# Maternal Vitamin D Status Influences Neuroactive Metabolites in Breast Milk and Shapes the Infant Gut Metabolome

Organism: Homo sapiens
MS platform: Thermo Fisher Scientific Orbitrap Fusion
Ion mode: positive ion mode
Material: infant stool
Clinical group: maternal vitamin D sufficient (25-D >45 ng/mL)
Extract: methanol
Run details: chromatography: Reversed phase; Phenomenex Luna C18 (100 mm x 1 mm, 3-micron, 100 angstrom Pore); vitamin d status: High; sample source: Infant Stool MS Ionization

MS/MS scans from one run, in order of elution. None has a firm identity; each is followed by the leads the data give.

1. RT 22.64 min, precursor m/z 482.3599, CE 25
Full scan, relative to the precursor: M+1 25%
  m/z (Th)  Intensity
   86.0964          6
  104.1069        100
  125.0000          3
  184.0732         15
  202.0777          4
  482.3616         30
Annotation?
Probably LPC O-16:0, C24H52NO6P, as [M+H]+. (p = 0.84).
Peak assignments: 86.0964 C5H12N+; 104.1069 C5H14NO+; 184.0732 C5H15NO4P+; 482.3616 C24H53NO6P+ precursor

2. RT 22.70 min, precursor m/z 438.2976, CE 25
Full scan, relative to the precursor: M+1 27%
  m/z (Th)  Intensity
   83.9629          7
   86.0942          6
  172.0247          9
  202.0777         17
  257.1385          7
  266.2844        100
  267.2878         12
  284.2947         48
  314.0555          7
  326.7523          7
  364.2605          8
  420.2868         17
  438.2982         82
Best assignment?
Probably LPE O-16:1, C21H44NO6P, as [M+H]+. (p = 0.90).
Peak assignments: 266.2844 C18H36N+ loss of C3H9O6P; 284.2947 C18H38NO+ loss of C3H7O5P; 364.2605 C18H39NO4P+ loss of C3H6O2; 420.2868 C21H43NO5P+ loss of H2O; 438.2982 C21H45NO6P+ precursor

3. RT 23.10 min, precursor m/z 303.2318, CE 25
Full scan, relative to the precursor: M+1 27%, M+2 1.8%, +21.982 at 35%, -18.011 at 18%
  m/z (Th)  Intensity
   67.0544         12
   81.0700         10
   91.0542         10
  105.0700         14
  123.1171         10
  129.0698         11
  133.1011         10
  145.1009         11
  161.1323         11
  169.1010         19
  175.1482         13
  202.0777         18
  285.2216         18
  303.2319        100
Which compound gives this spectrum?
The ion is C20H31O2+. (p = 1.00).
Peak assignments: 67.0544 C5H7+; 81.0700 C6H9+; 91.0542 C7H7+; 105.0700 C8H9+ loss of C12H22O2; 123.1171 C9H15+ loss of C11H16O2; 129.0698 C10H9+ loss of C10H22O2; 133.1011 C10H13+ loss of C10H18O2; 145.1009 C11H13+ loss of C9H18O2; 161.1323 C12H17+ loss of C8H14O2; 175.1482 C13H19+ loss of C7H12O2; 285.2216 C20H29O+ loss of H2O; 303.2319 C20H31O2+ precursor

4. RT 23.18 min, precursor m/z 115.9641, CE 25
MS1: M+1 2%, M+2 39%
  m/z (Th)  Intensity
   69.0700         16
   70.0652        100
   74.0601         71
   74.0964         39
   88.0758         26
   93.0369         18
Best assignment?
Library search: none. No confident formula.

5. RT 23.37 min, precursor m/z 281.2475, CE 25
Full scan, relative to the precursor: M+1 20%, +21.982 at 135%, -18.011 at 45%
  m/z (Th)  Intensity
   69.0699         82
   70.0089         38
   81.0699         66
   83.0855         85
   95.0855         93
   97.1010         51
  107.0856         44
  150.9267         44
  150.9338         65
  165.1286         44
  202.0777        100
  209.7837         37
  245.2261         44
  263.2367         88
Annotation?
The ion is C18H33O2+. (p = 0.97).
Peak assignments: 69.0699 C5H9+; 81.0699 C6H9+; 83.0855 C6H11+ loss of C12H22O2; 95.0855 C7H11+ loss of C11H22O2; 97.1010 C7H13+ loss of C11H20O2; 107.0856 C8H11+ loss of C10H22O2; 245.2261 C18H29+ loss of 2 H2O; 263.2367 C18H31O+ loss of H2O

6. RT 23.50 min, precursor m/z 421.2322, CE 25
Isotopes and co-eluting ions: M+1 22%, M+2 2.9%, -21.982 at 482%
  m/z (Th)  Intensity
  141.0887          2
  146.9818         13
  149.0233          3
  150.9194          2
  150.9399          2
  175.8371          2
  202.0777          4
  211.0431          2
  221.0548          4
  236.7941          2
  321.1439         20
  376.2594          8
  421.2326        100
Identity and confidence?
Tentatively Tri(butoxyethyl)phosphate, CCCCOCCOP(=O)(OCCOCCCC)OCCOCCCC or a related isomer (C18H39O7P, [M+Na]+). Likely class: Organic phosphoric acids and derivatives. (p = 0.66).
Peak assignments: 141.0887 C6H14NaO2+; 146.9818 C2H5NaO4P+; 221.0548 C6H15NaO5P+; 321.1439 C12H27NaO6P+ loss of C6H12O; 421.2326 C18H39NaO7P+ precursor

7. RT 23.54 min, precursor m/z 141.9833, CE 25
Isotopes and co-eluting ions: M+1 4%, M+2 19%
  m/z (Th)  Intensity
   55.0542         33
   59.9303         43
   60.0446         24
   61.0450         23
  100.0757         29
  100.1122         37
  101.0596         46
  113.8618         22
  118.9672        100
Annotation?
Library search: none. No confident formula.

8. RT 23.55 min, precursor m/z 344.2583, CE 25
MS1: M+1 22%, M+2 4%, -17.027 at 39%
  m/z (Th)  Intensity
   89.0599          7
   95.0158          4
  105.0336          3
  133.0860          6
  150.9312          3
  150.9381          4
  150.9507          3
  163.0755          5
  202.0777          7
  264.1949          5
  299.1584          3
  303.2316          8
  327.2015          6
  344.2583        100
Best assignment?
Tentative composition C22H34NO2+.

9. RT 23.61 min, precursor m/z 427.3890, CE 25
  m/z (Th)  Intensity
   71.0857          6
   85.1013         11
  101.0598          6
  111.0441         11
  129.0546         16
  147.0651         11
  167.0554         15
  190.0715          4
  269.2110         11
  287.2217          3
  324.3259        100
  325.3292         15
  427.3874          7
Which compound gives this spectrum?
Tentative composition C25H51N2O3+. (p = 0.54) The spectrum may be mixed.
Structure candidates for C25H50N2O3 [M+H]+, most likely first: carboxymethyl-dimethyl-[3-(octadecanoylamino)propyl]azanium, CCCCCCCCCCCCCCCCCC(=O)NCCC[N+](C)(C)CC(=O)[O-] (0.23); CC(C)CCCCCCCCCCCCCCC(=O)NCCC[N+](C)(C)CC(=O)[O-] (0.03); none of these (0.74)
Peak assignments: 71.0857 C5H11+; 85.1013 C6H13+; 101.0598 C5H9O2+; 111.0441 C6H7O2+; 129.0546 C6H9O3+; 269.2110 C16H29O3+ loss of C9H22N2; 324.3259 C21H42NO+ loss of C4H9NO2; 427.3874 C25H51N2O3+ precursor

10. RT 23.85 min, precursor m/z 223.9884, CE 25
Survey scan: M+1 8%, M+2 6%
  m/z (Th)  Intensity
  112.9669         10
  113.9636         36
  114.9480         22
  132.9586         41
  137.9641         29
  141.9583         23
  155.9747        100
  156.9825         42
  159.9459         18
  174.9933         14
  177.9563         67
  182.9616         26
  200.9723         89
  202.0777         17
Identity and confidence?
Likely inorganic or metal-containing ion. (p = 0.80)

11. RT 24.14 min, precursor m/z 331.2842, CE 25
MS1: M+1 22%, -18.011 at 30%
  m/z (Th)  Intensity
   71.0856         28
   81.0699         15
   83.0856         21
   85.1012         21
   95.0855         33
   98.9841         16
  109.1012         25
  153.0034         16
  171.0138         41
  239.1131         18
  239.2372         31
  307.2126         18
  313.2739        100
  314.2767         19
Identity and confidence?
A weak lead: MG 16:0, C19H38O4, [M+H]+. (p = 0.56).
Peak assignments: 71.0856 C5H11+; 81.0699 C6H9+; 83.0856 C6H11+; 85.1012 C6H13+; 95.0855 C7H11+; 109.1012 C8H13+; 239.2372 C16H31O+ loss of C3H8O3; 313.2739 C19H37O3+ loss of H2O

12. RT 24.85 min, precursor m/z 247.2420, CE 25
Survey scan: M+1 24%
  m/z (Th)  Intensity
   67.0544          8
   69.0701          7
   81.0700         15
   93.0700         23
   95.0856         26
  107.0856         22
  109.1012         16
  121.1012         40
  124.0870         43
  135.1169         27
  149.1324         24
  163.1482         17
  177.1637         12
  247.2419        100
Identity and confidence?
The ion is C18H31+. (p = 1.00).
Peak assignments: 67.0544 C5H7+ loss of C13H24; 69.0701 C5H9+ loss of C13H22; 81.0700 C6H9+ loss of C12H22; 93.0700 C7H9+ loss of C11H22; 95.0856 C7H11+ loss of C11H20; 107.0856 C8H11+ loss of C10H20; 109.1012 C8H13+ loss of C10H18; 121.1012 C9H13+ loss of C9H18; 135.1169 C10H15+ loss of C8H16; 149.1324 C11H17+ loss of C7H14; 163.1482 C12H19+ loss of C6H12; 177.1637 C13H21+ loss of C5H10; 247.2419 C18H31+ precursor

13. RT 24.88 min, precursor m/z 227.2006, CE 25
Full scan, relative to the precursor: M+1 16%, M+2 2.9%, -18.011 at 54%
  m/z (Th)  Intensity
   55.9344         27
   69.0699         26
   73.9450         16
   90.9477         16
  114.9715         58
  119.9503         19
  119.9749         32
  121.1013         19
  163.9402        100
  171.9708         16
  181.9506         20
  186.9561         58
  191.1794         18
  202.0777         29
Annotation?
Tentative composition C14H27O2+. Much of the strong signal is not assigned to this ion.

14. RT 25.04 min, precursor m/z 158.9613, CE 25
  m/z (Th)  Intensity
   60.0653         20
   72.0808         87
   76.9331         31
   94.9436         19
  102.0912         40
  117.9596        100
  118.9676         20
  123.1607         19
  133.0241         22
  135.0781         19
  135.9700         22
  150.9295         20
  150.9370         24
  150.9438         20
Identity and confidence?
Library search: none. No confident formula.

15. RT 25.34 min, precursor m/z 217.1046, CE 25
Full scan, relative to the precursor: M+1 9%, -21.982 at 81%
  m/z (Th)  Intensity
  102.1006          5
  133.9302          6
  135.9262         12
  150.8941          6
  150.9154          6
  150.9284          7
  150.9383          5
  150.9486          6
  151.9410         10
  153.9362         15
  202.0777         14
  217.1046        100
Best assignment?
Likely inorganic or metal-containing ion. (p = 0.80)
